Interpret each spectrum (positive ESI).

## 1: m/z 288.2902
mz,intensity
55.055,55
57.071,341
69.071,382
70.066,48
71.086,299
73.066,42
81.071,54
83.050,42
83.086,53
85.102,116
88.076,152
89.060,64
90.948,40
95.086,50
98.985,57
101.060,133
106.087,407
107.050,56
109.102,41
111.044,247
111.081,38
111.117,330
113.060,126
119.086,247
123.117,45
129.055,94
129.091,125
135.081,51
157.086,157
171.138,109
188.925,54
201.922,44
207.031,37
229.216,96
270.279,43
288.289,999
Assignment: Low-mass fragments fit 106.087 C4H12NO2+, 89.060 C4H9O2+, 88.076 C4H10NO+, 85.102 C6H13+, 83.086 C6H11+, 83.050 C5H7O+, 81.071 C6H9+, 73.066 C4H9O+, 71.086 C5H11+, 70.066 C4H8N+, 69.071 C5H9+. tR 8.2 min.

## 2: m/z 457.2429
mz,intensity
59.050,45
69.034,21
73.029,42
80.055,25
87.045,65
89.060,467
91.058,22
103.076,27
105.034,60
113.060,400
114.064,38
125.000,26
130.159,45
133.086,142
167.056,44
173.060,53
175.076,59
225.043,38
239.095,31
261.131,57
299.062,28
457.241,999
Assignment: Low-mass fragments fit 130.159 C8H20N+, 113.060 C6H9O2+, 103.076 C5H11O2+, 89.060 C4H9O2+, 87.045 C4H7O2+, 73.029 C3H5O2+. tR 8.3 min.

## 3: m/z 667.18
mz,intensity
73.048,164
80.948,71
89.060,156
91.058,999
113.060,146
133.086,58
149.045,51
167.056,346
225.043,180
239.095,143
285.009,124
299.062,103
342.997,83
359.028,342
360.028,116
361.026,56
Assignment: Reads as siloxane background ion. Estimated probability 0.95. tR 8.2 min.

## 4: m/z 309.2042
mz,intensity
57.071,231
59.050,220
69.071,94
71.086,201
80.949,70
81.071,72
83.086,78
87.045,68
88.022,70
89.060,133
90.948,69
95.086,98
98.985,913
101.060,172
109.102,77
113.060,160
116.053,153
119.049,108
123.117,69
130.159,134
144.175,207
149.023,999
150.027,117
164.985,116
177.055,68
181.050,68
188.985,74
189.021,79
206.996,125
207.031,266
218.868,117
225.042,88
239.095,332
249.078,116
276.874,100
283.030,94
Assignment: Low-mass fragments fit 144.175 C9H22N+, 130.159 C8H20N+, 123.117 C9H15+, 113.060 C6H9O2+, 109.102 C8H13+, 101.060 C5H9O2+, 95.086 C7H11+, 89.060 C4H9O2+, 87.045 C4H7O2+, 83.086 C6H11+, 81.071 C6H9+, 71.086 C5H11+, 69.071 C5H9+, 59.050 C3H7O+. tR 8.2 min.

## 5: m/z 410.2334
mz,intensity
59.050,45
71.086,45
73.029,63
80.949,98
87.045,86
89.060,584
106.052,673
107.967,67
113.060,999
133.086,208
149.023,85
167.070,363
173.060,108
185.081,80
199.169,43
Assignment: Low-mass fragments fit 113.060 C6H9O2+, 89.060 C4H9O2+, 87.045 C4H7O2+, 73.029 C3H5O2+. tR 8.2 min.

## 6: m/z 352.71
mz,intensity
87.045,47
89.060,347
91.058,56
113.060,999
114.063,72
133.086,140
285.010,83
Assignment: Low-mass fragments fit 113.060 C6H9O2+, 89.060 C4H9O2+. tR 8.2 min.

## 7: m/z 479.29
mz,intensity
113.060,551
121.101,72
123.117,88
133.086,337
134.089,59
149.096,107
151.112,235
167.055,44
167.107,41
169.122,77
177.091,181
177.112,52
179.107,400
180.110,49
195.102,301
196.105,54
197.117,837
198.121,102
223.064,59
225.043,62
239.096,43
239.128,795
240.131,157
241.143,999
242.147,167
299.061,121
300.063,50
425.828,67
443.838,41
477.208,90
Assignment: Low-mass fragments fit 123.117 C9H15+, 121.101 C9H13+, 113.060 C6H9O2+. tR 8.1 min.

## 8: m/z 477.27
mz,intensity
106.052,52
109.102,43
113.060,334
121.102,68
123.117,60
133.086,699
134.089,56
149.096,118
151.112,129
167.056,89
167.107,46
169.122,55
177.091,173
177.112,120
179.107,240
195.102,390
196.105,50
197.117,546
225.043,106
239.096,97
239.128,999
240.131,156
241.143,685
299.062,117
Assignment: Low-mass fragments fit 123.117 C9H15+, 121.102 C9H13+, 113.060 C6H9O2+. tR 8.2 min.

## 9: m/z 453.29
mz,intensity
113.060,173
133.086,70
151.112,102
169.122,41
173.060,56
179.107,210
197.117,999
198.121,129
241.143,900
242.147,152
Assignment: Low-mass fragments fit 113.060 C6H9O2+. tR 8.2 min.

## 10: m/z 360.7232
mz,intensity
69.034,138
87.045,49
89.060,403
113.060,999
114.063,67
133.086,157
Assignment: Low-mass fragments fit 113.060 C6H9O2+, 89.060 C4H9O2+, 69.034 C4H5O+. tR 8.2 min.

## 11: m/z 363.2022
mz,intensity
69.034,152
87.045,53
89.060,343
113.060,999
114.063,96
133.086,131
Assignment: Low-mass fragments fit 113.060 C6H9O2+, 89.060 C4H9O2+, 87.045 C4H7O2+, 69.034 C4H5O+. tR 8.2 min.

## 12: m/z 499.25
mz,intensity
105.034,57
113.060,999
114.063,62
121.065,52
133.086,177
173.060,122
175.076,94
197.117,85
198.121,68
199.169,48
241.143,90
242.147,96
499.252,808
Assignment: Low-mass fragments fit 121.065 C8H9O+, 113.060 C6H9O2+. tR 8.2 min.

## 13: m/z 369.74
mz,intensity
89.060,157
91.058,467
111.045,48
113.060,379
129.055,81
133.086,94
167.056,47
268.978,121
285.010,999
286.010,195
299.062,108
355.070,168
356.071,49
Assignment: Reads as siloxane background ion. Estimated probability 0.95. tR 8.2 min.

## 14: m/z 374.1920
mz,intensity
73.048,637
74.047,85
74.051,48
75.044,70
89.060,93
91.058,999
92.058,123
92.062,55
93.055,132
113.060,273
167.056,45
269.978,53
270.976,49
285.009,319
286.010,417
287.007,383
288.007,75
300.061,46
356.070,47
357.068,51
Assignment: Low-mass fragments fit 113.060 C6H9O2+, 93.055 C3H9O3+, 89.060 C4H9O2+, 75.044 C3H7O2+. tR 8.2 min.

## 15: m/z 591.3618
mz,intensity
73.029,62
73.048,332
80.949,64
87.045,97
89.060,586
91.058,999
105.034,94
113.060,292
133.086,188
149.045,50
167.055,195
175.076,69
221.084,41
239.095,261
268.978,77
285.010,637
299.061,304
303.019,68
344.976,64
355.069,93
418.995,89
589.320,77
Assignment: Low-mass fragments fit 113.060 C6H9O2+, 89.060 C4H9O2+, 87.045 C4H7O2+, 73.029 C3H5O2+. tR 8.3 min.

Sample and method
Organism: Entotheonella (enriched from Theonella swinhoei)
MS platform: Q Exactive
Study: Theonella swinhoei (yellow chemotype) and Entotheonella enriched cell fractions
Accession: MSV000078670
